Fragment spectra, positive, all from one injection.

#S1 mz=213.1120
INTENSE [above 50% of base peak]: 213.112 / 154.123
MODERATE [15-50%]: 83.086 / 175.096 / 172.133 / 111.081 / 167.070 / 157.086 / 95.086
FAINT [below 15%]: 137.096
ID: Ion formula C11H17O4+; adduct and structure open. tR 2.3 min.
Ranked candidates for C11H16O4 [M+H]+: 8-oxo-8-prop-2-ynoxyoctanoic acid, C#CCOC(=O)CCCCCCC(=O)O (0.20); none of these (0.80)
Peak formulas, by exact mass: m/z 83.086 C6H11+; m/z 95.086 C7H11+; m/z 111.081 C7H11O+; m/z 137.096 C9H13O+ loss of C2H4O3; m/z 157.086 C8H13O3+ loss of C3H4O; m/z 167.070 C9H11O3+ loss of C2H6O; m/z 175.096 C8H15O4+ loss of C3H2; m/z 213.112 precursor

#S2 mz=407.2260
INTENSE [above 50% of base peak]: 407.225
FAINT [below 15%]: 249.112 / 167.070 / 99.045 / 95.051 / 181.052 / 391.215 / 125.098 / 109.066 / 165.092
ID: Ion formula C17H36NaO9+; adduct and structure open. This ion alone may not settle the call. tR 2.3 min.

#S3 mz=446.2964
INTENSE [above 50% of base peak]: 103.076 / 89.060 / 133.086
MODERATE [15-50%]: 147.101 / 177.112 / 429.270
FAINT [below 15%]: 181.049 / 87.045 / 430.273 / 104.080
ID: [M+NH4]+ of C19H40O10, probably nonaethylene glycol monomethyl ether, COCCOCCOCCOCCOCCOCCOCCOCCOCCO. Class: Organooxygen compounds. tR 2.4 min.
Ranked candidates for C19H40O10 [M+NH4]+: nonaethylene glycol monomethyl ether, COCCOCCOCCOCCOCCOCCOCCOCCOCCO (0.72); none of these (0.28)
Peak formulas, by exact mass: m/z 87.045 C4H7O2+; m/z 89.060 C4H9O2+; m/z 103.076 C5H11O2+ (*CCOCCOC); m/z 133.086 C6H13O3+; m/z 147.101 C7H15O3+ (*CCOCCOCCOC); m/z 177.112 C8H17O4+; m/z 181.049 C9H9O4+; m/z 429.270 C19H41O10+ loss of NH3

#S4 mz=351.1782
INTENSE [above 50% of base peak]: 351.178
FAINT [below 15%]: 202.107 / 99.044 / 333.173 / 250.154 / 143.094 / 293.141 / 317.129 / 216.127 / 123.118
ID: Tentative composition C17H28NaO6+. The call may need more than this one scan. tR 2.5 min.

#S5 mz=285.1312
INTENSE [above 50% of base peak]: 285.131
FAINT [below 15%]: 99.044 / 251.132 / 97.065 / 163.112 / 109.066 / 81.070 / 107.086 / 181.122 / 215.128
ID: Tentative composition C12H22NaO6+. A better scan would help confirm this. tR 2.6 min.
Peak formulas, by exact mass: m/z 81.070 C6H9+; m/z 97.065 C6H9O+; m/z 99.044 C5H7O2+; m/z 107.086 C8H11+; m/z 163.112 C11H15O+; m/z 181.122 C11H17O2+; m/z 215.128 C11H19O4+ loss of CH3NaO2; m/z 285.131 precursor

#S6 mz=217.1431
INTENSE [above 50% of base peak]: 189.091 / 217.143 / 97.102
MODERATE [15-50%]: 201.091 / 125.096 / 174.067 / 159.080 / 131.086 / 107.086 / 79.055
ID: Likely formula C11H20O4 ([M+H]+, ion C11H21O4+). tR 2.3 min.

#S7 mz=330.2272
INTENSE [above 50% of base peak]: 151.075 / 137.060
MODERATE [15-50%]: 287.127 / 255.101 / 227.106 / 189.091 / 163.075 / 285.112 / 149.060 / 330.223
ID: Tentative composition C17H32NO5+. tR 2.5 min.

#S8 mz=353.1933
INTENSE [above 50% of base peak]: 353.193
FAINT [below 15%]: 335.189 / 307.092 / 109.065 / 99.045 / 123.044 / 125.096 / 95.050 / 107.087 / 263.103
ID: Tentative composition C17H30NaO6+. The call may need more than this one scan. tR 2.5 min.

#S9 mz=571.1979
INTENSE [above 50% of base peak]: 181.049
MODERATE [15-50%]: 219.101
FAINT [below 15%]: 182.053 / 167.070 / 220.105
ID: Likely formula C26H34O14 ([M+H]+, ion C26H35O14+). tR 2.3 min.
Peak formulas, by exact mass: m/z 167.070 C9H11O3+; m/z 181.049 C9H9O4+; m/z 219.101 C13H15O3+

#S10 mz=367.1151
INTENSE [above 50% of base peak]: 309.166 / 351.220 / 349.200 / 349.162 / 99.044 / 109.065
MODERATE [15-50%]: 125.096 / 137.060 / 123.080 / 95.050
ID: Small ions: 109.065 C7H9O+, 99.044 C5H7O2+, 95.050 C6H7O+. No confident formula. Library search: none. tR 2.4 min.

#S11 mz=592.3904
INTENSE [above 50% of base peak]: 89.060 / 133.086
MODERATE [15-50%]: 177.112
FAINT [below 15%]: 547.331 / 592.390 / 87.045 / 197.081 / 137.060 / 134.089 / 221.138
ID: Likely formula C26H54O13 ([M+NH4]+, ion C26H58NO13+). Class: Organooxygen compounds. tR 2.4 min.
Ranked candidates for C26H54O13 [M+NH4]+: CCOCCOCCOCCOCCOCCOCCOCCOCCOCCOCCOCCOCCO (0.43); OCCOCCOCCOCCOCCOCCCCOCCOCCOCCOCCOCCOCCO (0.05); none of these (0.52)
Peak formulas, by exact mass: m/z 87.045 C4H7O2+; m/z 89.060 C4H9O2+; m/z 133.086 C6H13O3+; m/z 137.060 C8H9O2+; m/z 177.112 C8H17O4+; m/z 197.081 C10H13O4+; m/z 221.138 C10H21O5+; m/z 547.331 C24H51O13+ loss of C2H7N; m/z 592.390 precursor

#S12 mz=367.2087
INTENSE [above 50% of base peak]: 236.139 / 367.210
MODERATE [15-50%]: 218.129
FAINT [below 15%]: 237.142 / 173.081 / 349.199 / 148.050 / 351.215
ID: [M+Na]+ of C18H32O6; a weak lead is delta14-9-PhytoF, CCC(O)C=CC(O)C1CC(O)C(CCCCCCCC(=O)O)O1 or something close to it. A better scan would help confirm this. tR 2.5 min.
Ranked candidates for C18H32O6 [M+Na]+: delta14-9-PhytoF, CCC(O)C=CC(O)C1CC(O)C(CCCCCCCC(=O)O)O1 (0.13); delta10-13-PhytoF, CCC1OC(C(O)C=CC(O)CCCCCCCC(=O)O)CC1O (0.06); delta14-10-PhytoF, CCC(O)C=CC1OC(C(O)CCCCCCCC(=O)O)CC1O (0.06); FA 18:2+4O, CCC(O)C1CC(O)C(C=CC(O)CCCCCCCC(=O)O)O1 (0.05); CCC(O)C1CC(O)C(CC=CCC(O)CCCCCC(=O)O)O1 (0.04); none of these (0.66)
Peak formulas, by exact mass: m/z 173.081 C8H13O4+; m/z 349.199 C18H30NaO5+ loss of H2O; m/z 367.210 precursor

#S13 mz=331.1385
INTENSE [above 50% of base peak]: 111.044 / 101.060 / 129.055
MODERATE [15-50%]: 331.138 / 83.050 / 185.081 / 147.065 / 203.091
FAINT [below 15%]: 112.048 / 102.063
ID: Tentative composition C15H23O8+. tR 2.6 min.
Peak formulas, by exact mass: m/z 83.050 C5H7O+; m/z 101.060 C5H9O2+; m/z 111.044 C6H7O2+; m/z 129.055 C6H9O3+; m/z 147.065 C6H11O4+; m/z 185.081 C9H13O4+; m/z 203.091 C9H15O5+; m/z 331.138 precursor

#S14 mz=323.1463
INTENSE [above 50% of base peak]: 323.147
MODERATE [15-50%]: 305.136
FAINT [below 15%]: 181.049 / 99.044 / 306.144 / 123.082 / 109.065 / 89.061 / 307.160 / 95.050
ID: Likely formula C15H24O6 ([M+Na]+, ion C15H24NaO6+). A better scan would help confirm this. tR 2.5 min.
Peak formulas, by exact mass: m/z 95.050 C6H7O+; m/z 99.044 C5H7O2+; m/z 109.065 C7H9O+; m/z 181.049 C9H9O4+; m/z 305.136 C15H22NaO5+ loss of H2O; m/z 306.144 C15H23NaO5+•; m/z 323.147 precursor

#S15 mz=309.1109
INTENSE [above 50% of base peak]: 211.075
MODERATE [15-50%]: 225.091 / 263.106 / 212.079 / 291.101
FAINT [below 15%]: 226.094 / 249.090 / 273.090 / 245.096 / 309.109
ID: Tentative composition C19H17O4+. tR 2.4 min.
Ranked candidates for C19H16O4 [M+H]+: O=C1C=Cc2ccc(O)c(c2)-c2cc(ccc2O)CCC(=O)C1 (in silico) (0.07); O=C1C=CC(=O)Cc2ccc(O)c(c2)-c2cc(ccc2O)CC1 (in silico) (0.04); none of these (0.89)
Peak formulas, by exact mass: m/z 211.075 C14H11O2+ loss of C5H6O2; m/z 225.091 C15H13O2+ loss of C4H4O2; m/z 245.096 C18H13O+ loss of CH2O2 + H2O; m/z 249.090 C17H13O2+ loss of C2H4O2; m/z 263.106 C18H15O2+ loss of CH2O2; m/z 273.090 C19H13O2+ loss of 2 H2O; m/z 291.101 C19H15O3+ loss of H2O; m/z 309.109 precursor

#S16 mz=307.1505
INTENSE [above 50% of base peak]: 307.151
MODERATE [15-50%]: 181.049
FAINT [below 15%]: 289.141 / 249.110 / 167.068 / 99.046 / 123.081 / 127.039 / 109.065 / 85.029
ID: Likely formula C15H24O5 ([M+Na]+, ion C15H24NaO5+). tR 2.6 min.
Peak formulas, by exact mass: m/z 85.029 C4H5O2+; m/z 109.065 C7H9O+; m/z 123.081 C8H11O+; m/z 127.039 C6H7O3+; m/z 167.068 C7H12NaO3+; m/z 181.049 C9H9O4+; m/z 249.110 C12H18NaO4+ loss of C3H6O; m/z 289.141 C15H22NaO4+ loss of H2O; m/z 307.151 precursor

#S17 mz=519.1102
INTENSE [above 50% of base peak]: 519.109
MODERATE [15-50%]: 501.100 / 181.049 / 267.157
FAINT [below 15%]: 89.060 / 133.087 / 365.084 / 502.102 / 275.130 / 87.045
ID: Likely formula C22H24O13 ([M+Na]+, ion C22H24NaO13+). tR 2.6 min.
Ranked candidates for C22H24O13 [M+Na]+: COc1cc(C(=O)OCC2OC(Oc3ccc(O)c(C(=O)O)c3)C(O)C(O)C2O)cc(OC)c1O (0.30); none of these (0.70)
Peak formulas, by exact mass: m/z 89.060 C4H9O2+; m/z 181.049 C9H9O4+; m/z 365.084 C15H18NaO9+; m/z 501.100 C22H22NaO12+ loss of H2O; m/z 519.109 precursor

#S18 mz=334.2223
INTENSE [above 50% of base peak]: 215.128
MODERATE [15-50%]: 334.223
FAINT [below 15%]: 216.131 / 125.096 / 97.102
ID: Ion formula C16H32NO6+; adduct and structure open. A better scan would help confirm this. tR 2.3 min.
Peak formulas, by exact mass: m/z 97.102 C7H13+; m/z 215.128 C11H19O4+; m/z 334.223 precursor

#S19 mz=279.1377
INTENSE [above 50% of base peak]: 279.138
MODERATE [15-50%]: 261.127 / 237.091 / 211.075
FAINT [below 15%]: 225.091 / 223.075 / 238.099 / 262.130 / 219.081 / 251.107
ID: Likely formula C19H18O2 ([M+H]+, ion C19H19O2+). tR 2.5 min.
Ranked candidates for C19H18O2 [M+H]+: Oc1ccc2cc1-c1cc(ccc1O)CCC=CC=CC2 (0.20); Oc1ccc2cc1Oc1ccc(cc1)CCC=CC=CC2 (0.08); none of these (0.72)
Peak formulas, by exact mass: m/z 211.075 C14H11O2+ loss of C5H8; m/z 219.081 C16H11O+ loss of C3H8O; m/z 223.075 C15H11O2+ loss of C4H8; m/z 225.091 C15H13O2+ loss of C4H6; m/z 237.091 C16H13O2+ loss of C3H6; m/z 238.099 C16H14O2+•; m/z 251.107 C17H15O2+ loss of C2H4; m/z 261.127 C19H17O+ loss of H2O; m/z 279.138 precursor

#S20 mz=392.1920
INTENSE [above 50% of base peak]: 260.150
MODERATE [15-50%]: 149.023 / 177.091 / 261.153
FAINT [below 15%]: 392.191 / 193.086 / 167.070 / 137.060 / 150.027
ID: Probably not a sample metabolite as such: magnesium adduct ion, MgC16H33N2O5Cl+. tR 2.6 min.

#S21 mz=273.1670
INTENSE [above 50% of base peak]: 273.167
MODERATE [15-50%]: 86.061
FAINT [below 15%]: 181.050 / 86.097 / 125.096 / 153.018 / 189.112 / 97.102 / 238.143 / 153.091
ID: Small ions: 97.102 C7H13+. No confident formula. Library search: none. tR 2.5 min.

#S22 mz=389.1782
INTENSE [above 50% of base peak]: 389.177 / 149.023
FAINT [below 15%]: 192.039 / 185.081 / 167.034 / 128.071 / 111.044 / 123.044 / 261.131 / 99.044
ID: Tentative composition C16H30NaO9+. This ion alone may not settle the call. tR 2.5 min.
Peak formulas, by exact mass: m/z 99.044 C5H7O2+; m/z 111.044 C6H7O2+; m/z 123.044 C7H7O2+; m/z 149.023 C8H5O3+; m/z 167.034 C8H7O4+; m/z 185.081 C9H13O4+; m/z 261.131 C10H22NaO6+; m/z 389.177 precursor

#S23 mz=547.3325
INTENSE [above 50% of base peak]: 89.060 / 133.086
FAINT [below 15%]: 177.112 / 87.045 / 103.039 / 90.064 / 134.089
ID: [M+H]+ of C24H50O13, probably dodecaethylene glycol, OCCOCCOCCOCCOCCOCCOCCOCCOCCOCCOCCOCCO. Class: Organooxygen compounds. tR 2.4 min.
Ranked candidates for C24H50O13 [M+H]+: dodecaethylene glycol, OCCOCCOCCOCCOCCOCCOCCOCCOCCOCCOCCOCCO (0.83); none of these (0.17)
Peak formulas, by exact mass: m/z 87.045 C4H7O2+; m/z 89.060 C4H9O2+ (*CCOCCO); m/z 103.039 C4H7O3+; m/z 133.086 C6H13O3+ (*CCOCCOCCO); m/z 177.112 C8H17O4+ (*CCOCCOCCOCCO)

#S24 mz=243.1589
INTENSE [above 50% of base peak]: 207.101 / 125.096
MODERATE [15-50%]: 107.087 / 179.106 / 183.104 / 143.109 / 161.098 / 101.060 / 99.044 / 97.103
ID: Likely formula C13H22O4 ([M+H]+, ion C13H23O4+). tR 2.5 min.
Peak formulas, by exact mass: m/z 99.044 C5H7O2+; m/z 101.060 C5H9O2+; m/z 179.106 C11H15O2+ loss of C2H8O2

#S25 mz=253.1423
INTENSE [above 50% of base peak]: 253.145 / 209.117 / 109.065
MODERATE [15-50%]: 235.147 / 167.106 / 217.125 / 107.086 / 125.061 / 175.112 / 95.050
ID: Tentative composition C14H21O4+. tR 2.6 min.
Peak formulas, by exact mass: m/z 95.050 C6H7O+; m/z 107.086 C8H11+; m/z 109.065 C7H9O+; m/z 167.106 C10H15O2+ loss of C4H6O2; m/z 175.112 C12H15O+ loss of C2H6O3; m/z 209.117 C12H17O3+ loss of C2H4O; m/z 253.145 precursor

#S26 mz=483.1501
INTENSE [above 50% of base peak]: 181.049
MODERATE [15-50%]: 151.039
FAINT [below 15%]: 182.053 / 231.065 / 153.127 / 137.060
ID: [M+H]+ of C22H26O12; a weak lead is COc1cc(OC2OC(COC(=O)c3cc(OC)c(O)c(OC)c3)C(O)C(O)C2O)ccc1O or something close to it. Class: Tannins. tR 2.5 min.
Ranked candidates for C22H26O12 [M+H]+: COc1cc(OC2OC(COC(=O)c3cc(OC)c(O)c(OC)c3)C(O)C(O)C2O)ccc1O (0.16); 4-Hydroxy-2-methoxyphenol 1-O-(6-O-syringoyl)glucoside, COc1cc(O)ccc1OC1OC(COC(=O)c2cc(OC)c(O)c(OC)c2)C(O)C(O)C1O (0.04); none of these (0.80)
Peak formulas, by exact mass: m/z 137.060 C8H9O2+; m/z 151.039 C8H7O3+; m/z 153.127 C10H17O+; m/z 181.049 C9H9O4+; m/z 231.065 C13H11O4+

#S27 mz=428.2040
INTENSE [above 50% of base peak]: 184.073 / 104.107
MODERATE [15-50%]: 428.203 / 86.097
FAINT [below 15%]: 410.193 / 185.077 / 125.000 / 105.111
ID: Probably LPC 9:1;O2, C17H34NO9P, as [M+H]+. tR 2.3 min.
Peak formulas, by exact mass: m/z 86.097 C5H12N+; m/z 104.107 C5H14NO+; m/z 125.000 C2H6O4P+; m/z 184.073 C5H15NO4P+; m/z 410.193 C17H33NO8P+ loss of H2O; m/z 428.203 precursor

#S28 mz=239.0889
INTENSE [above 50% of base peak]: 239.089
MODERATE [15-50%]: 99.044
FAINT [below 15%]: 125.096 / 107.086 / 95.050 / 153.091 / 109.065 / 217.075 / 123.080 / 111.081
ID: Likely formula C10H16O5 ([M+Na]+, ion C10H16NaO5+). tR 2.4 min.
Peak formulas, by exact mass: m/z 95.050 C6H7O+; m/z 99.044 C5H7O2+; m/z 107.086 C8H11+; m/z 109.065 C7H9O+; m/z 111.081 C7H11O+; m/z 123.080 C8H11O+; m/z 153.091 C9H13O2+ loss of CH3NaO3; m/z 239.089 precursor

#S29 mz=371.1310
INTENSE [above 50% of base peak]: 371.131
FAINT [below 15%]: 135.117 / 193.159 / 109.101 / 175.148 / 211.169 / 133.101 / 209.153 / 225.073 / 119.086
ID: Tentative composition C15H24NaO9+. tR 2.6 min.
Peak formulas, by exact mass: m/z 109.101 C8H13+; m/z 119.086 C9H11+; m/z 133.101 C10H13+; m/z 135.117 C10H15+; m/z 175.148 C13H19+; m/z 209.153 C13H21O2+; m/z 225.073 C9H14NaO5+; m/z 371.131 precursor

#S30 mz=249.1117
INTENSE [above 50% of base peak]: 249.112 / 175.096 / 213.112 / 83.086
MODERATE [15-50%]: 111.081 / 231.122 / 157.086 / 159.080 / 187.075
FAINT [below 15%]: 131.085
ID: Ion formula C14H17O4+; adduct and structure open. tR 2.3 min.
Peak formulas, by exact mass: m/z 83.086 C6H11+; m/z 111.081 C7H11O+; m/z 131.085 C10H11+; m/z 157.086 C8H13O3+ loss of C6H4O; m/z 159.080 C11H11O+ loss of C3H6O3; m/z 187.075 C12H11O2+ loss of C2H6O2; m/z 249.112 precursor

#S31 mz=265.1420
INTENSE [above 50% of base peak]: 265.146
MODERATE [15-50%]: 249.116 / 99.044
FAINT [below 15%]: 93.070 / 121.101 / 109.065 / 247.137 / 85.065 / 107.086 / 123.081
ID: Small ions: 121.101 C9H13+, 109.065 C7H9O+, 107.086 C8H11+, 99.044 C5H7O2+, 93.070 C7H9+, 85.065 C5H9O+. No confident formula. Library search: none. tR 2.4 min.

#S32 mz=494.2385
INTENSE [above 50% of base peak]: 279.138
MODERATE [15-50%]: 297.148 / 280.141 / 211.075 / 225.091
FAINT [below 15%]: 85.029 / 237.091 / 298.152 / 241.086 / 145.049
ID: Likely formula C25H32O9 ([M+NH4]+, ion C25H36NO9+). tR 2.4 min.

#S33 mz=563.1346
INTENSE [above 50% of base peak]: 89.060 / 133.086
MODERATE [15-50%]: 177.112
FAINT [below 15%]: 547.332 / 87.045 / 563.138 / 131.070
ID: [M+Na]+ of C24H28O14; a weak lead is COc1cc(C(=O)OCC2OC(Oc3c(OC)cc(C(=O)O)cc3OC)C(O)C(O)C2O)cc(OC)c1O or something close to it. Class: Tannins. tR 2.4 min.
Ranked candidates for C24H28O14 [M+Na]+: COc1cc(C(=O)OCC2OC(Oc3c(OC)cc(C(=O)O)cc3OC)C(O)C(O)C2O)cc(OC)c1O (0.41); COc1cc(C(=O)OCC2OC(OC(=O)c3cc(OC)c(O)c(OC)c3)C(O)C(O)C2O)cc(OC)c1O (0.12); none of these (0.47)
Peak formulas, by exact mass: m/z 87.045 C4H7O2+; m/z 89.060 C4H9O2+; m/z 131.070 C6H11O3+; m/z 133.086 C6H13O3+; m/z 177.112 C8H17O4+; m/z 563.138 precursor

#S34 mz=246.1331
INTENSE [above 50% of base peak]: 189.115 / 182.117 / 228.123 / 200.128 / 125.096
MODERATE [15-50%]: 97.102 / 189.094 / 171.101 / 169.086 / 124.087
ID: Likely formula C11H19NO5 ([M+H]+, ion C11H20NO5+). Class: Carboxylic acids and derivatives. tR 2.3 min.
Ranked candidates for C11H19NO5 [M+H]+: 9-(carboxymethylamino)-9-oxononanoic acid, O=C(O)CCCCCCCC(=O)NCC(=O)O (in silico) (0.22); none of these (0.78)
Peak formulas, by exact mass: m/z 97.102 C7H13+; m/z 169.086 C9H13O3+ loss of C2H7NO2; m/z 171.101 C9H15O3+ loss of C2H5NO2; m/z 182.117 C10H16NO2+ loss of CH2O2 + H2O; m/z 200.128 C10H18NO3+ loss of CH2O2; m/z 228.123 C11H18NO4+ loss of H2O

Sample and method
Listed for the study as a whole: Homo sapiens, environmental samples
Acquired on: Orbitrap (Q-Exactive)
Study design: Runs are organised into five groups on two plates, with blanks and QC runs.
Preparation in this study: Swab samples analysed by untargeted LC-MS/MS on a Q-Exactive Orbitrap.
This injection: material: swab
